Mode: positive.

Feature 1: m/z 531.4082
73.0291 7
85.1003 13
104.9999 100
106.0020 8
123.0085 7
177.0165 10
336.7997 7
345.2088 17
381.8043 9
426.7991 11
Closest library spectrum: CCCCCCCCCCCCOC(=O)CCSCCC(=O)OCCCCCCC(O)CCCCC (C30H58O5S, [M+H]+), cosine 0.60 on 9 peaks; too weak to name it. Candidate ion formulas, none certain: C30H59O5S+ (score 0.19, explains 42%). By mass alone: 85.1003 C6H13+. RT 608 s.

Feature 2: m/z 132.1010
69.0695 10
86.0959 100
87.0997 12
[M+H]+ of C6H13NO2; a weak lead is Leucine, CC(C)CC(N)C(=O)O or something close to it. RT 22 s.
Ranked candidates for C6H13NO2 [M+H]+: Leucine, CC(C)CC(N)C(=O)O: 56%; Isoleucine, CCC(C)C(N)C(=O)O: 8%; something else: 36%
Fragment ions: m/z 69.0695 C5H9+ (loss of CH5NO2); m/z 86.0959 C5H12N+ (loss of CH2O2)

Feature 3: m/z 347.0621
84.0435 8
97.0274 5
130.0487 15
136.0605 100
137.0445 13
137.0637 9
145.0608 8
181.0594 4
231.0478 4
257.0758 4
By mass alone: 130.0487 C5H8NO3+, 84.0435 C4H6NO+. RT 26 s.

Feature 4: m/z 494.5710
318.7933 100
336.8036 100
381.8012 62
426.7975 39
Likely inorganic or metal-containing ion. RT 583 s.

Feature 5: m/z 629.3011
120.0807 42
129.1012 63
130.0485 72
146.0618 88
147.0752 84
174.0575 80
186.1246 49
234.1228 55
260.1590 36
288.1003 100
By mass alone: 147.0752 C5H11N2O3+, 130.0485 C5H8NO3+, 120.0807 C8H10N+. RT 213 s.

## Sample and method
Organism: Mus musculus
Instrument: impact
This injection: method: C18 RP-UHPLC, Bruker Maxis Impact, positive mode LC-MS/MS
Tags: GNPS, Metabolomics, mus musculus
Repository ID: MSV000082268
